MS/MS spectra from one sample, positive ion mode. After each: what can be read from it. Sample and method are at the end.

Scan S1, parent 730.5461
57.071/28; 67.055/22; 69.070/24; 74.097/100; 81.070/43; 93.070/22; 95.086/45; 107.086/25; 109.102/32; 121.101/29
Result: Tentative composition C40H76NO10+. The call may need more than this one scan. Eluted at 619 s.
Peaks: 57.071: C4H9+; 67.055: C5H7+; 69.070: C5H9+; 74.097: C4H12N+; 81.070: C6H9+; 93.070: C7H9+; 95.086: C7H11+; 107.086: C8H11+; 109.102: C8H13+
Candidates for C40H75NO10 [M+H]+, with the chance of each: CCCCCCC=CCCCCCCCCCC(O)C(COC1OC(C(=O)O)C(O)C(O)C1O)NC(=O)C(O)CCCCCCCCCCCC (0.24); other (0.76)

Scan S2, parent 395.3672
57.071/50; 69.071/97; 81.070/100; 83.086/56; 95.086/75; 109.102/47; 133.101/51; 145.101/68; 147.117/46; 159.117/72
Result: Likely formula C29H50O2 ([M+H-2H2O]+, ion C29H47+). Class: Steroids and steroid derivatives. Eluted at 604 s.
Peaks: 57.071: C4H9+; 69.071: C5H9+; 81.070: C6H9+; 83.086: C6H11+; 95.086: C7H11+; 109.102: C8H13+

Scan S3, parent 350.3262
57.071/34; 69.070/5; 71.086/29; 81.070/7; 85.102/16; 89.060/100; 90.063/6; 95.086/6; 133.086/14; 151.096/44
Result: Tentatively 2-[2-(2-tridecoxyethoxy)ethoxy]ethanol, CCCCCCCCCCCCCOCCOCCOCCO or a related isomer (C19H40O4, [M+NH4]+). Class: Organooxygen compounds. Eluted at 594 s.
Peaks: 57.071: C4H9+; 69.070: C5H9+; 71.086: C5H11+; 81.070: C6H9+; 85.102: C6H13+; 95.086: C7H11+; 151.096: C6H15O4+
Candidates for C19H40O4 [M+NH4]+, with the chance of each: 2-[2-(2-tridecoxyethoxy)ethoxy]ethanol, CCCCCCCCCCCCCOCCOCCOCCO (0.56); 2-[2-[2-(11-methyldodecoxy)ethoxy]ethoxy]ethanol, CC(C)CCCCCCCCCCOCCOCCOCCO (0.07); other (0.37)

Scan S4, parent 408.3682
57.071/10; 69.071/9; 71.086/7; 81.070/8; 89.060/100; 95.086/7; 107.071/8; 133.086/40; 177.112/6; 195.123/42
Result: Tentatively 2-[2-[2-(2-tetradecoxyethoxy)ethoxy]ethoxy]ethanol, CCCCCCCCCCCCCCOCCOCCOCCOCCO or a related isomer (C22H46O5, [M+NH4]+). Class: Organooxygen compounds. Eluted at 609 s.
Peaks: 57.071: C4H9+; 69.071: C5H9+; 71.086: C5H11+; 81.070: C6H9+; 95.086: C7H11+; 107.071: C4H11O3+; 195.123: C8H19O5+
Candidates for C22H46O5 [M+NH4]+, with the chance of each: 2-[2-[2-(2-tetradecoxyethoxy)ethoxy]ethoxy]ethanol, CCCCCCCCCCCCCCOCCOCCOCCOCCO (0.61); other (0.39)

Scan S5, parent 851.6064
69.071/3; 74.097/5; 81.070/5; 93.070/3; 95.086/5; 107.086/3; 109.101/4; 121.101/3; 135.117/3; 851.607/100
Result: Fragments with one fitting formula: 109.101 C8H13+, 107.086 C8H11+, 95.086 C7H11+, 93.070 C7H9+. Eluted at 609 s.

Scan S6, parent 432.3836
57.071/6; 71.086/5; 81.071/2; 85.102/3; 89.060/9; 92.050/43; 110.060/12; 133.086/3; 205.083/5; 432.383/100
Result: Tentatively the lipid FA 22:0 ester of 3-pyridinemethanol (C28H49NO2, [M+H]+). Eluted at 613 s.
Peaks: 57.071: C4H9+; 71.086: C5H11+; 81.071: C6H9+; 85.102: C6H13+; 92.050: C6H6N+; 110.060: C6H8NO+; 432.383: precursor

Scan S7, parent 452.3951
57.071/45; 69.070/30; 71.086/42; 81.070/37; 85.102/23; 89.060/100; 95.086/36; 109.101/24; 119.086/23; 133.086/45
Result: Tentative composition C24H54NO6+. Eluted at 614 s.
Peaks: 57.071: C4H9+; 69.070: C5H9+; 71.086: C5H11+; 81.070: C6H9+; 85.102: C6H13+; 95.086: C7H11+; 109.101: C8H13+; 119.086: C9H11+
Candidates for C24H50O6 [M+NH4]+, with the chance of each: CCCCCCCCCCCCCCOCCOCCOCCOCCOCCO (0.43); other (0.57)

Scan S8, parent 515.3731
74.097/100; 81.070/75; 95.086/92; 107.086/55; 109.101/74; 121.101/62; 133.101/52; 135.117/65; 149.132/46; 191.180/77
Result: Likely formula C32H50O5 ([M+H]+, ion C32H51O5+). Class: Prenol lipids. A better scan would help confirm this. Eluted at 603 s.
Peaks: 81.070: C6H9+; 95.086: C7H11+; 107.086: C8H11+; 109.101: C8H13+; 149.132: C11H17+; 191.180: C14H23+

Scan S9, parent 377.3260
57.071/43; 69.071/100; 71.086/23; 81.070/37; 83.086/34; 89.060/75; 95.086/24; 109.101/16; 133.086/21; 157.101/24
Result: Likely formula C21H44O5 ([M+H]+, ion C21H45O5+). Class: Organooxygen compounds. Eluted at 600 s.
Peaks: 57.071: C4H9+; 69.071: C5H9+; 71.086: C5H11+; 81.070: C6H9+; 83.086: C6H11+; 95.086: C7H11+; 109.101: C8H13+
Candidates for C21H44O5 [M+H]+, with the chance of each: 2-[2-[2-(2-tridecoxyethoxy)ethoxy]ethoxy]ethanol, CCCCCCCCCCCCCOCCOCCOCCOCCO (0.32); other (0.68)

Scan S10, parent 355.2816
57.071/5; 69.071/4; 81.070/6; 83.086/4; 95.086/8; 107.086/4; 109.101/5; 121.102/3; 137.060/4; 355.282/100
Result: Fragments with one fitting formula: 109.101 C8H13+, 107.086 C8H11+, 95.086 C7H11+, 81.070 C6H9+. Eluted at 601 s.

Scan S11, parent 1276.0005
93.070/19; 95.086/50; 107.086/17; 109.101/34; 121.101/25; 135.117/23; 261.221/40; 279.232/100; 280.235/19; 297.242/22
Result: Fragments with one fitting formula: 109.101 C8H13+, 107.086 C8H11+, 95.086 C7H11+, 93.070 C7H9+. Eluted at 614 s.

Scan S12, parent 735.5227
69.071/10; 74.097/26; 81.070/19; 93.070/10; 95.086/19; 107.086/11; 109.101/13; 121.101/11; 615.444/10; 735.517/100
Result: Fragments with one fitting formula: 109.101 C8H13+, 107.086 C8H11+, 95.086 C7H11+, 93.070 C7H9+, 81.070 C6H9+. Eluted at 595 s.

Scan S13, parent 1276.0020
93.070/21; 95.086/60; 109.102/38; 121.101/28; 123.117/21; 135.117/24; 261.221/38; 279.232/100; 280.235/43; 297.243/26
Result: Fragments with one fitting formula: 109.102 C8H13+, 95.086 C7H11+, 93.070 C7H9+. Eluted at 602 s.

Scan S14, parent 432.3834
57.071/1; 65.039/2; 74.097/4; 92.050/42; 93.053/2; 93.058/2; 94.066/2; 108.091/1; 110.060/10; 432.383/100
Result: Tentatively the lipid FA 22:0 ester of 3-pyridinemethanol (C28H49NO2, [M+H]+). Eluted at 624 s.
Peaks: 65.039: C5H5+; 74.097: C4H12N+; 92.050: C6H6N+; 94.066: C6H8N+; 110.060: C6H8NO+; 432.383: precursor

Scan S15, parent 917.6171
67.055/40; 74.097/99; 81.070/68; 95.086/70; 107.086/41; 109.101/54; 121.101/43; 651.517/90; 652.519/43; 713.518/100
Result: Fragments with one fitting formula: 109.101 C8H13+, 107.086 C8H11+, 95.086 C7H11+, 81.070 C6H9+, 74.097 C4H12N+. Eluted at 619 s.

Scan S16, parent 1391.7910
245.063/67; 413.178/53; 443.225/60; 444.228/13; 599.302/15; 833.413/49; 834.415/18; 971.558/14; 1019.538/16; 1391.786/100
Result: Not annotated. Eluted at 623 s.

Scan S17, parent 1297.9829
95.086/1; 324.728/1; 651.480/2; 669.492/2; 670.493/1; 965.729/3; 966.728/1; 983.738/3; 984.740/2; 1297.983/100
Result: Fragments with one fitting formula: 95.086 C7H11+. Eluted at 614 s.

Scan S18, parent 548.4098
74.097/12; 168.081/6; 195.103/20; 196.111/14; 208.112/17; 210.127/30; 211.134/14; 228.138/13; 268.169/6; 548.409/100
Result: Fragments with one fitting formula: 74.097 C4H12N+. Eluted at 624 s.

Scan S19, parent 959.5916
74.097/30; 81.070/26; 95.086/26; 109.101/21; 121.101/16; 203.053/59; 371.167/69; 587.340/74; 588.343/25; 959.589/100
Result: Fragments with one fitting formula: 109.101 C8H13+, 95.086 C7H11+. Eluted at 616 s.

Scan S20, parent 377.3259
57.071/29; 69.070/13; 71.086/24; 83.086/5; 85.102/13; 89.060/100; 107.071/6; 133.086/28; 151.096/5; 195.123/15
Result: Tentatively 2-[2-[2-(2-tridecoxyethoxy)ethoxy]ethoxy]ethanol, CCCCCCCCCCCCCOCCOCCOCCOCCO or a related isomer (C21H44O5, [M+H]+). Class: Organooxygen compounds. Eluted at 594 s.
Peaks: 57.071: C4H9+; 69.070: C5H9+; 71.086: C5H11+; 83.086: C6H11+; 85.102: C6H13+; 107.071: C4H11O3+; 151.096: C6H15O4+; 195.123: C8H19O5+
Candidates for C21H44O5 [M+H]+, with the chance of each: 2-[2-[2-(2-tridecoxyethoxy)ethoxy]ethoxy]ethanol, CCCCCCCCCCCCCOCCOCCOCCOCCO (0.57); other (0.43)

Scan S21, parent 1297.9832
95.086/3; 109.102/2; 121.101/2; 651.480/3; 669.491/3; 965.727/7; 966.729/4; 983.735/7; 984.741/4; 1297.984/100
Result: Fragments with one fitting formula: 109.102 C8H13+, 95.086 C7H11+. Eluted at 602 s.

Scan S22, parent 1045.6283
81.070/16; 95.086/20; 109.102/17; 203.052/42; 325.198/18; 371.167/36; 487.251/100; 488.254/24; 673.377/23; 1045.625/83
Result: Fragments with one fitting formula: 109.102 C8H13+, 95.086 C7H11+. Eluted at 605 s.

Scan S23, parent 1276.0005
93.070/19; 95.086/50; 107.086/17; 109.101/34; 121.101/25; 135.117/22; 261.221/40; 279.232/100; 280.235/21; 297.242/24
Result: Fragments with one fitting formula: 109.101 C8H13+, 107.086 C8H11+, 95.086 C7H11+, 93.070 C7H9+. Eluted at 608 s.

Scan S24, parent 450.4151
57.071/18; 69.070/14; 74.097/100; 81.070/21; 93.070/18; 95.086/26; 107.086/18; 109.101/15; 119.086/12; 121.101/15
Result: Fragments with one fitting formula: 119.086 C9H11+, 109.101 C8H13+, 107.086 C8H11+, 95.086 C7H11+, 93.070 C7H9+. Eluted at 590 s.

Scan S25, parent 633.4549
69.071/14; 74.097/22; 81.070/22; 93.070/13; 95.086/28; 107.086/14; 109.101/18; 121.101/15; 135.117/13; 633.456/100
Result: Tentative composition C32H66NaO10+. Another ion of the same compound would help confirm this. Eluted at 607 s.
Peaks: 69.071: C5H9+; 81.070: C6H9+; 93.070: C7H9+; 95.086: C7H11+; 107.086: C8H11+; 109.101: C8H13+; 633.456: precursor

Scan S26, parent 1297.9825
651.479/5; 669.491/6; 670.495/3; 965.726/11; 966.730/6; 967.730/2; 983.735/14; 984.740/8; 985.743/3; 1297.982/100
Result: No confident match or formula. Eluted at 596 s.

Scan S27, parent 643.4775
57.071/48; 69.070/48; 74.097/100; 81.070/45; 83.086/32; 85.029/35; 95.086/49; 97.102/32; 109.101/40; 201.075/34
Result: Fragments with one fitting formula: 109.101 C8H13+, 97.102 C7H13+, 95.086 C7H11+, 85.029 C4H5O2+, 83.086 C6H11+, 81.070 C6H9+. Eluted at 621 s.

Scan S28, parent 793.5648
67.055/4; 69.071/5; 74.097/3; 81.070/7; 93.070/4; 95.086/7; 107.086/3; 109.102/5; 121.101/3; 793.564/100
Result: Likely formula C40H82O13 ([M+Na]+, ion C40H82NaO13+). Class: Organooxygen compounds. Another ion of the same compound would help confirm this. Eluted at 604 s.
Peaks: 67.055: C5H7+; 69.071: C5H9+; 81.070: C6H9+; 93.070: C7H9+; 95.086: C7H11+; 107.086: C8H11+; 109.102: C8H13+; 793.564: precursor

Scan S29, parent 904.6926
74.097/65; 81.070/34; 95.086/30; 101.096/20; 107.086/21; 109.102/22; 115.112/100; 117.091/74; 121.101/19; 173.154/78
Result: Tentative composition C46H98NO15+. Eluted at 622 s.
Peaks: 81.070: C6H9+; 95.086: C7H11+; 101.096: C6H13O+; 107.086: C8H11+; 109.102: C8H13+; 115.112: C7H15O+; 117.091: C6H13O2+; 173.154: C10H21O2+

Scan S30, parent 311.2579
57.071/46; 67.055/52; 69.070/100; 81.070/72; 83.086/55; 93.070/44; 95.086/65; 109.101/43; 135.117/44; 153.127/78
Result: Probably FA 18:2;O methyl ester, C19H34O3, as [M+H]+. Eluted at 609 s.
Peaks: 57.071: C4H9+; 67.055: C5H7+; 69.070: C5H9+; 81.070: C6H9+; 83.086: C6H11+; 93.070: C7H9+; 95.086: C7H11+; 109.101: C8H13+; 153.127: C10H17O+

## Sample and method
Source given for the study: environmental samples
Mass spectrometer: Q Exactive HF
Preparation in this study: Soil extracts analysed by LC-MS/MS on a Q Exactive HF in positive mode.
Run details: setting: forest; method: positive mode LC-MS/MS, Q Exactive HF; material: forest soil
Dataset: Tuebingen Forest Soil Meta-Metabolome
Accession: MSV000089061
